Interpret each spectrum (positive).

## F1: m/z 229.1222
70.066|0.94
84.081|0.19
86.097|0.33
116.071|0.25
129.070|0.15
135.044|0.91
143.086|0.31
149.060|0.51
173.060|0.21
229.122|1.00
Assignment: Neutral losses: C4H8 to 173.060. Low-mass fragments fit 143.086 C11H11+, 129.070 C10H9+, 86.097 C5H12N+, 84.081 C5H10N+, 70.066 C4H8N+. Possible markers: 86.097 (leucine or isoleucine immonium), 84.081 (lysine or pipecolate immonium), 70.066 (proline immonium). RT = 181 s

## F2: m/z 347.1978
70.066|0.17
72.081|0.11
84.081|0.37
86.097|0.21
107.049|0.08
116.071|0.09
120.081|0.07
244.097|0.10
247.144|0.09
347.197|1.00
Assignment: Low-mass fragments fit 120.081 C8H10N+, 116.071 C5H10NO2+, 107.049 C7H7O+, 86.097 C5H12N+, 84.081 C5H10N+, 72.081 C4H10N+, 70.066 C4H8N+. Possible markers: 120.081 (phenylalanine immonium), 86.097 (leucine or isoleucine immonium), 84.081 (lysine or pipecolate immonium). RT = 174 s

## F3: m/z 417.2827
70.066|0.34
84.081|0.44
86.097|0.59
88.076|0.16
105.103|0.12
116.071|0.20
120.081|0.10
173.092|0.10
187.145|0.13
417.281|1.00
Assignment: Low-mass fragments fit 173.092 C7H13N2O3+, 120.081 C8H10N+, 116.071 C5H10NO2+, 105.103 C4H13N2O+, 88.076 C4H10NO+, 86.097 C5H12N+, 84.081 C5H10N+, 70.066 C4H8N+. Possible markers: 120.081 (phenylalanine immonium), 86.097 (leucine or isoleucine immonium), 84.081 (lysine or pipecolate immonium). RT = 171 s

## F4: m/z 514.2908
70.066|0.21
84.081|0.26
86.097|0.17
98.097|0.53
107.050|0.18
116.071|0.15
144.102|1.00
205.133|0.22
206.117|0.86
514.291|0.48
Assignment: Low-mass fragments fit 144.102 C7H14NO2+, 116.071 C5H10NO2+, 107.050 C7H7O+, 98.097 C6H12N+, 86.097 C5H12N+, 84.081 C5H10N+, 70.066 C4H8N+. Possible markers: 86.097 (leucine or isoleucine immonium), 84.081 (lysine or pipecolate immonium), 70.066 (proline immonium). Formula candidates: C28H40N3O6+, score 0.24. RT = 174 s

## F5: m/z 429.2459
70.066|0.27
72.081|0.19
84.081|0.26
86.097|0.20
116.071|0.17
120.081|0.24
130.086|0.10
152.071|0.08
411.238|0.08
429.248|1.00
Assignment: Low-mass fragments fit 152.071 C8H10NO2+, 130.086 C6H12NO2+, 120.081 C8H10N+, 116.071 C5H10NO2+, 86.097 C5H12N+, 84.081 C5H10N+, 72.081 C4H10N+, 70.066 C4H8N+. Possible markers: 120.081 (phenylalanine immonium), 86.097 (leucine or isoleucine immonium), 84.081 (lysine or pipecolate immonium). RT = 182 s

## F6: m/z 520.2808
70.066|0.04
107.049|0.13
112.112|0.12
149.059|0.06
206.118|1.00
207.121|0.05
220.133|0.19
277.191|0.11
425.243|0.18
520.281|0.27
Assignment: C22H42N5O7S+; most likely C22H41N5O7S as [M+H]+. No structure assigned. Likely class: Polypeptides. A better scan would help confirm this. Estimated probability 0.88. RT = 181 s.
Peak formulas, by exact mass: 107.049 = C7H7O+; 112.112 = C7H14N+; 149.059 = C9H9O2+; 206.118 = C12H16NO2+; 220.133 = C13H18NO2+; 277.191 = C16H25N2O2+; 425.243 = C17H37N4O6S+ (C5H5NO lost); 520.281 = precursor

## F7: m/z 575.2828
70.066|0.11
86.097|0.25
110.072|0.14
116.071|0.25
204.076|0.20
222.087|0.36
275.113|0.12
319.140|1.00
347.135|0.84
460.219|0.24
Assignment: Low-mass fragments fit 116.071 C5H10NO2+, 86.097 C5H12N+, 70.066 C4H8N+. Possible markers: 86.097 (leucine or isoleucine immonium). RT = 178 s

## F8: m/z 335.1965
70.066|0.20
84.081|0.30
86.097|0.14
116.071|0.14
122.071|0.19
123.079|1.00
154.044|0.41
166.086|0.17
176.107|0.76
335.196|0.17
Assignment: Ion formula probably C18H27N2O4+. This ion alone may not settle the call. Estimated probability 0.54. RT = 173 s.
Peak formulas, by exact mass: 70.066 = C4H8N+; 84.081 = C5H10N+; 86.097 = C5H12N+; 116.071 = C5H10NO2+; 166.086 = C9H12NO2+; 176.107 = C11H14NO+; 335.196 = precursor

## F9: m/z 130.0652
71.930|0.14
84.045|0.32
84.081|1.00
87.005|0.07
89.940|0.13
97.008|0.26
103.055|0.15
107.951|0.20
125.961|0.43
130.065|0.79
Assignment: Ion formula probably C9H8N+. A better scan would help confirm this. Much of the strong signal is not assigned to this ion. RT = 178 s

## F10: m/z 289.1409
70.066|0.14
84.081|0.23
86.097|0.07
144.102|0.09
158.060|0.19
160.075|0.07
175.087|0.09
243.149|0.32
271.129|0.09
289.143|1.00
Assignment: Low-mass fragments fit 86.097 C5H12N+, 84.081 C5H10N+, 70.066 C4H8N+. Possible markers: 86.097 (leucine or isoleucine immonium), 84.081 (lysine or pipecolate immonium), 70.066 (proline immonium). RT = 180 s

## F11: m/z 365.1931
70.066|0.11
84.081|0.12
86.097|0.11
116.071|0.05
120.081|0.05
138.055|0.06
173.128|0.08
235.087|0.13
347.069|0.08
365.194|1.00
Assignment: Low-mass fragments fit 138.055 C7H8NO2+, 120.081 C8H10N+, 116.071 C5H10NO2+, 86.097 C5H12N+, 84.081 C5H10N+, 70.066 C4H8N+. Possible markers: 120.081 (phenylalanine immonium), 86.097 (leucine or isoleucine immonium), 84.081 (lysine or pipecolate immonium). RT = 173 s

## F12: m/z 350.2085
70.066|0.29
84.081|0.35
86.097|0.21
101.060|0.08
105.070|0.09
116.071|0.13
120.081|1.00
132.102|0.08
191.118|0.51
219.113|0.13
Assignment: [M+H]+ of C18H27N3O4; a weak lead is Ala-Phe-Ile, CCC(C)C(NC(=O)C(Cc1ccccc1)NC(=O)C(C)N)C(=O)O or something close to it. Estimated probability 0.51. RT = 179 s.
Possible structures for C18H27N3O4 [M+H]+ (probability): Ala-Phe-Leu, CC(C)CC(NC(=O)C(Cc1ccccc1)NC(=O)C(C)N)C(=O)O (0.16); Ala-Phe-Ile, CCC(C)C(NC(=O)C(Cc1ccccc1)NC(=O)C(C)N)C(=O)O (0.12); something else (0.72)
Peak formulas, by exact mass: 70.066 = C4H8N+; 84.081 = C5H10N+; 86.097 = C5H12N+; 101.060 = C5H9O2+; 105.070 = C8H9+; 116.071 = C5H10NO2+; 120.081 = C8H10N+; 132.102 = C6H14NO2+; 191.118 = C11H15N2O+; 219.113 = C12H15N2O2+

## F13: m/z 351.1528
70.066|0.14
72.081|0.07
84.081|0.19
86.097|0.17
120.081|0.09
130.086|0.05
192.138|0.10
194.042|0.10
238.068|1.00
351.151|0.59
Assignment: C15H24N2NaO6+; most likely C15H24N2O6 as [M+Na]+. No structure assigned. This ion alone may not settle the call. Estimated probability 0.82. RT = 176 s.
Peak formulas, by exact mass: 70.066 = C4H8N+; 72.081 = C4H10N+; 84.081 = C5H10N+; 86.097 = C5H12N+; 120.081 = C8H10N+; 130.086 = C6H12NO2+; 192.138 = C12H18NO+; 194.042 = C7H9NNaO4+; 238.068 = C9H13NNaO5+; 351.151 = precursor

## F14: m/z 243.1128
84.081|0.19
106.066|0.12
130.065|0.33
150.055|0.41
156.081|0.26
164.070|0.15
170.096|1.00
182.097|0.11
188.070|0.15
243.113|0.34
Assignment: Ion formula probably C14H15N2O2+. Estimated probability 0.53. RT = 176 s.
Possible structures for C14H14N2O2 [M+H]+ (probability): C=CC1NC(C(=O)O)Cc2c1[nH]c1ccccc21 (in silico) (0.13); something else (0.87)
Peak formulas, by exact mass: 84.081 = C5H10N+; 106.066 = C7H8N+; 130.065 = C9H8N+; 150.055 = C8H8NO2+ (C6H7N lost); 156.081 = C11H10N+ (C3H5NO2 lost); 164.070 = C9H10NO2+ (C5H5N lost); 170.096 = C12H12N+ (C2H3NO2 lost); 182.097 = C13H12N+ (CH3NO2 lost); 188.070 = C11H10NO2+ (C3H5N lost); 243.113 = precursor

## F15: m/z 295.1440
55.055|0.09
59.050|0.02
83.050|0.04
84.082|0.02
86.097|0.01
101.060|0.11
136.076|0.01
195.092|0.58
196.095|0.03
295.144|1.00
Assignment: [M+H]+ of C18H18N2O2; best candidate, uncertain: 5-(2-phenylbenzimidazol-1-yl)pentanoic acid, O=C(O)CCCCn1c(-c2ccccc2)nc2ccccc21. Estimated probability 0.62. RT = 180 s.
Possible structures for C18H18N2O2 [M+H]+ (probability): 5-(2-phenylbenzimidazol-1-yl)pentanoic acid, O=C(O)CCCCn1c(-c2ccccc2)nc2ccccc21 (0.62); 5-(acridin-9-ylamino)pentanoic acid, O=C(O)CCCCNc1c2ccccc2nc2ccccc12 (0.03); something else (0.35)
Peak formulas, by exact mass: 55.055 = C4H7+; 83.050 = C5H7O+; 101.060 = C5H9O2+; 195.092 = C13H11N2+; 295.144 = precursor

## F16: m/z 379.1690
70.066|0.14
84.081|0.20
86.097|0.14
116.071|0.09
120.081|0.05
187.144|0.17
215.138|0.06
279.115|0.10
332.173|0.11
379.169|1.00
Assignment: Low-mass fragments fit 120.081 C8H10N+, 116.071 C5H10NO2+, 86.097 C5H12N+, 84.081 C5H10N+, 70.066 C4H8N+. Possible markers: 120.081 (phenylalanine immonium), 86.097 (leucine or isoleucine immonium), 84.081 (lysine or pipecolate immonium). RT = 172 s

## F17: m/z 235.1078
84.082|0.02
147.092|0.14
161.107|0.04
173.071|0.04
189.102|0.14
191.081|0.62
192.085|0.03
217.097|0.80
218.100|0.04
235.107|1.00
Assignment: [M+H]+ of C12H14N2O3; best candidate, uncertain: 4-(2-hydroxyethyl)-6,7-dimethyl-1H-quinoxaline-2,3-dione, Cc1cc2[nH]c(=O)c(=O)n(CCO)c2cc1C. Estimated probability 0.56. RT = 171 s.
Possible structures for C12H14N2O3 [M+H]+ (probability): 4-(2-hydroxyethyl)-6,7-dimethyl-1H-quinoxaline-2,3-dione, Cc1cc2[nH]c(=O)c(=O)n(CCO)c2cc1C (0.56); something else (0.44)
Peak formulas, by exact mass: 147.092 = C9H11N2+ (C3H4O3 lost); 161.107 = C10H13N2+ (C2H2O3 lost); 173.071 = C10H9N2O+ (C2H6O2 lost); 189.102 = C11H13N2O+ (CH2O2 lost); 191.081 = C10H11N2O2+ (C2H4O lost); 217.097 = C12H13N2O2+ (H2O lost); 235.107 = precursor

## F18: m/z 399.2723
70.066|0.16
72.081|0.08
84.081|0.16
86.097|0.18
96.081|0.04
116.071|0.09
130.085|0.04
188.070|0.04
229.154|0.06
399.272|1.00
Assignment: Low-mass fragments fit 116.071 C5H10NO2+, 96.081 C6H10N+, 86.097 C5H12N+, 84.081 C5H10N+, 72.081 C4H10N+, 70.066 C4H8N+. Possible markers: 86.097 (leucine or isoleucine immonium), 84.081 (lysine or pipecolate immonium), 70.066 (proline immonium). RT = 182 s

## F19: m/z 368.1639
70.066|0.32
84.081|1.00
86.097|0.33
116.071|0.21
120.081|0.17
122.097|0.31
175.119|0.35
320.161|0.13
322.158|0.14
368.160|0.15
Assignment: Neutral losses: CH4S to 320.161. Low-mass fragments fit 122.097 C8H12N+, 120.081 C8H10N+, 116.071 C5H10NO2+, 86.097 C5H12N+, 84.081 C5H10N+, 70.066 C4H8N+. Possible markers: 120.081 (phenylalanine immonium), 86.097 (leucine or isoleucine immonium), 84.081 (lysine or pipecolate immonium). RT = 170 s

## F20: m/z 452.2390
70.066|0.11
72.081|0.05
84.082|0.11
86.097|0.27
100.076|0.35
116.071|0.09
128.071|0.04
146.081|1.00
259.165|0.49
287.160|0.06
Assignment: C22H34N3O7+; most likely C22H33N3O7 as [M+H]+. No structure assigned. Estimated probability 0.90. RT = 180 s.
Peak formulas, by exact mass: 70.066 = C4H8N+; 72.081 = C4H10N+; 84.082 = C5H10N+; 86.097 = C5H12N+; 100.076 = C5H10NO+; 116.071 = C5H10NO2+; 128.071 = C6H10NO2+; 146.081 = C6H12NO3+; 259.165 = C12H23N2O4+; 287.160 = C13H23N2O5+

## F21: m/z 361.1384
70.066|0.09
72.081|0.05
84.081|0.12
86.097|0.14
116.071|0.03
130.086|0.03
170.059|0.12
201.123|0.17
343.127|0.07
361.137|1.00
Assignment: Low-mass fragments fit 130.086 C6H12NO2+, 116.071 C5H10NO2+, 86.097 C5H12N+, 84.081 C5H10N+, 72.081 C4H10N+. Possible markers: 86.097 (leucine or isoleucine immonium), 84.081 (lysine or pipecolate immonium). RT = 168 s

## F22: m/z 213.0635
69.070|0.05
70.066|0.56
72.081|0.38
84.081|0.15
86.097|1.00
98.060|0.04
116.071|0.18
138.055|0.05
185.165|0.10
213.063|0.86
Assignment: Ion formula probably C10H10N2NaO2+. This ion alone may not settle the call. RT = 172 s

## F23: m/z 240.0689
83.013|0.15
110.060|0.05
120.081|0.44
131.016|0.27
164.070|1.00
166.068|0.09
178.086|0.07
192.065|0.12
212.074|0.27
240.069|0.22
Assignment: Ion formula probably C11H14NO3S+. Estimated probability 0.58. RT = 175 s.
Possible structures for C11H13NO3S [M+H]+ (probability): CSCCC1C(=O)OCc2ccc(C=O)n21 (0.10); something else (0.90)
Peak formulas, by exact mass: 83.013 = C4H3O2+; 110.060 = C6H8NO+; 120.081 = C8H10N+; 131.016 = C5H7O2S+; 164.070 = C9H10NO2+ (C2H4OS lost); 166.068 = C9H12NS+ (C2H2O3 lost); 178.086 = C10H12NO2+ (CH2OS lost); 192.065 = C10H10NO3+ (CH4S lost); 212.074 = C10H14NO2S+ (CO lost); 240.069 = precursor

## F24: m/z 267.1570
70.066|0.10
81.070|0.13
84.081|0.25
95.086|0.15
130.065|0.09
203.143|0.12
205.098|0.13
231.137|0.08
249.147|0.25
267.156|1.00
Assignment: Neutral losses: H2O to 249.147, 2 H2O to 231.137. Low-mass fragments fit 130.065 C9H8N+, 95.086 C7H11+, 84.081 C5H10N+, 81.070 C6H9+, 70.066 C4H8N+. Possible markers: 130.065 (indole methylene), 84.081 (lysine or pipecolate immonium), 70.066 (proline immonium). RT = 174 s

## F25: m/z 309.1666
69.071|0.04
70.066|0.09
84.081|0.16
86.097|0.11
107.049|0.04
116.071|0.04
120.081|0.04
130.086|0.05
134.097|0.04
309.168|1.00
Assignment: Low-mass fragments fit 130.086 C6H12NO2+, 116.071 C5H10NO2+, 107.049 C7H7O+, 86.097 C5H12N+, 84.081 C5H10N+, 70.066 C4H8N+, 69.071 C5H9+. Possible markers: 86.097 (leucine or isoleucine immonium), 84.081 (lysine or pipecolate immonium), 70.066 (proline immonium). RT = 176 s

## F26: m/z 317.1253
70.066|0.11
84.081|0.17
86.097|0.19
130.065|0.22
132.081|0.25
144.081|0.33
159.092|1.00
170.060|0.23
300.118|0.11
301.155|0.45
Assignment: [M+Na]+ of C18H18N2O2; best candidate, uncertain: 5-(2-phenylbenzimidazol-1-yl)pentanoic acid, O=C(O)CCCCn1c(-c2ccccc2)nc2ccccc21. This ion alone may not settle the call. Estimated probability 0.56. RT = 179 s.
Peak formulas, by exact mass: 70.066 = C4H8N+; 84.081 = C5H10N+; 86.097 = C5H12N+; 130.065 = C9H8N+; 132.081 = C9H10N+; 144.081 = C10H10N+; 159.092 = C10H11N2+; 170.060 = C11H8NO+

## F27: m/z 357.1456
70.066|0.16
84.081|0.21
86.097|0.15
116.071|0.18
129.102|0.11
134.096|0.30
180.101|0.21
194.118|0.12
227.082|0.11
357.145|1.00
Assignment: Ion formula probably C19H21N2O5+. Estimated probability 0.73. RT = 177 s.
Peak formulas, by exact mass: 70.066 = C4H8N+; 84.081 = C5H10N+; 86.097 = C5H12N+; 116.071 = C5H10NO2+; 129.102 = C6H13N2O+; 134.096 = C9H12N+; 180.101 = C10H14NO2+; 194.118 = C11H16NO2+; 227.082 = C13H11N2O2+; 357.145 = precursor

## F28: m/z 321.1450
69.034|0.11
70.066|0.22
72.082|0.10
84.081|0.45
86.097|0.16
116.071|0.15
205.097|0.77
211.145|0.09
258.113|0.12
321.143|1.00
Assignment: Low-mass fragments fit 116.071 C5H10NO2+, 86.097 C5H12N+, 84.081 C5H10N+, 72.082 C4H10N+, 69.034 C4H5O+. Possible markers: 86.097 (leucine or isoleucine immonium), 84.081 (lysine or pipecolate immonium). RT = 179 s

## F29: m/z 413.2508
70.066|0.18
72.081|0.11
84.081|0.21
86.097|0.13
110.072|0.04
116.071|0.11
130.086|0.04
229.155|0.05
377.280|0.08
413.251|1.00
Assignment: Low-mass fragments fit 130.086 C6H12NO2+, 116.071 C5H10NO2+, 86.097 C5H12N+, 84.081 C5H10N+, 72.081 C4H10N+, 70.066 C4H8N+. Possible markers: 86.097 (leucine or isoleucine immonium), 84.081 (lysine or pipecolate immonium), 70.066 (proline immonium). RT = 174 s

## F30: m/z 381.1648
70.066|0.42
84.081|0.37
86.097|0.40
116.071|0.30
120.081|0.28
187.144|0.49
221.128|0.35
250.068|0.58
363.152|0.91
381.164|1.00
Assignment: Ion formula probably C18H25N2O7+. This ion alone may not settle the call. Estimated probability 0.68. RT = 177 s.
Peak formulas, by exact mass: 70.066 = C4H8N+; 84.081 = C5H10N+; 86.097 = C5H12N+; 116.071 = C5H10NO2+; 120.081 = C8H10N+; 187.144 = C9H19N2O2+; 221.128 = C12H17N2O2+; 381.164 = precursor

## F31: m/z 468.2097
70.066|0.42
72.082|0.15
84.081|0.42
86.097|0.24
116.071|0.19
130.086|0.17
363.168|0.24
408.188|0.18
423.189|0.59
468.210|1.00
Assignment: Neutral losses: CH3NO to 423.189. Low-mass fragments fit 130.086 C6H12NO2+, 116.071 C5H10NO2+, 86.097 C5H12N+, 84.081 C5H10N+, 72.082 C4H10N+, 70.066 C4H8N+. Possible markers: 86.097 (leucine or isoleucine immonium), 84.081 (lysine or pipecolate immonium), 70.066 (proline immonium). RT = 170 s

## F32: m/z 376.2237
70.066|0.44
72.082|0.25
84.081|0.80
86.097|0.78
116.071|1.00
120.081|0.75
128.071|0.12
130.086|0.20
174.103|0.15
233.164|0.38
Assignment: [M+H]+ of C20H29N3O4; a weak lead is Leu-Phe-Pro, CC(C)CC(N)C(=O)NC(Cc1ccccc1)C(=O)N1CCCC1C(=O)O or something close to it. Estimated probability 0.52. RT = 168 s.
Possible structures for C20H29N3O4 [M+H]+ (probability): Leu-Phe-Pro, CC(C)CC(N)C(=O)NC(Cc1ccccc1)C(=O)N1CCCC1C(=O)O (0.25); Ile-Phe-Pro, CCC(C)C(N)C(=O)NC(Cc1ccccc1)C(=O)N1CCCC1C(=O)O (0.09); Phe-Leu-Pro, CC(C)CC(NC(=O)C(N)Cc1ccccc1)C(=O)N1CCCC1C(=O)O (0.04); Phe-Ile-Pro, CCC(C)C(NC(=O)C(N)Cc1ccccc1)C(=O)N1CCCC1C(=O)O (0.04); something else (0.58)
Peak formulas, by exact mass: 70.066 = C4H8N+; 72.082 = C4H10N+; 84.081 = C5H10N+; 86.097 = C5H12N+; 116.071 = C5H10NO2+; 120.081 = C8H10N+; 128.071 = C6H10NO2+; 130.086 = C6H12NO2+; 174.103 = C10H12N3+; 233.164 = C14H21N2O+

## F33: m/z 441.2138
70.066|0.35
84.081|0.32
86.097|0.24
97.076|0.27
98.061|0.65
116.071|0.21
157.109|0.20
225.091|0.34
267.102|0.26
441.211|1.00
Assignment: C23H29N4O5+; most likely C23H28N4O5 as [M+H]+. No structure assigned. Estimated probability 0.75. RT = 182 s.
Possible structures for C23H28N4O5 [M+H]+ (probability): N=C(N)NCCCCNC(=O)C1c2cc(CCC(=O)O)ccc2OC1c1ccc(O)cc1 (in silico) (0.13); N=C(N)NCCCCNC(=O)C1C(c2ccc(O)cc2)C(C(=O)O)C1c1ccc(O)cc1 (in silico) (0.03); something else (0.84)
Peak formulas, by exact mass: 70.066 = C4H8N+; 84.081 = C5H10N+; 86.097 = C5H12N+; 97.076 = C5H9N2+; 98.061 = C5H8NO+; 116.071 = C5H10NO2+; 157.109 = C6H13N4O+; 225.091 = C15H13O2+; 267.102 = C17H15O3+; 441.211 = precursor

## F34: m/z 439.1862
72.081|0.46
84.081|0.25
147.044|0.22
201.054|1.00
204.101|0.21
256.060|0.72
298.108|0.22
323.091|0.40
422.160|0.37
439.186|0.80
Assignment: C24H27N2O6+; most likely C24H26N2O6 as [M+H]+. No structure assigned. Estimated probability 0.84. RT = 178 s.
Peak formulas, by exact mass: 72.081 = C4H10N+; 84.081 = C5H10N+; 147.044 = C9H7O2+; 201.054 = C12H9O3+; 204.101 = C12H14NO2+; 256.060 = C14H10NO4+; 298.108 = C17H16NO4+; 323.091 = C19H15O5+; 422.160 = C24H24NO6+ (NH3 lost); 439.186 = precursor

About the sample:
Organism: Rattus norvegicus
Mass spectrometer: Q Exactive
Preparation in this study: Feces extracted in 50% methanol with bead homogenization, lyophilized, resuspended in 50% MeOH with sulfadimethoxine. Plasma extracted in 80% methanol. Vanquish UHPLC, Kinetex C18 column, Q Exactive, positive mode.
Latitude and longitude as deposited: 42.06 N, 87.67 W
Method: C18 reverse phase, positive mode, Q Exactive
Material: feces
Strain: Sprague Dawley
Extract: methanol-water methanol-water (1:1)
Treatment: prebiotic diet (GOS and polydextrose)
Time: time point 1
Title: ONR Primary - Stool and Plasma
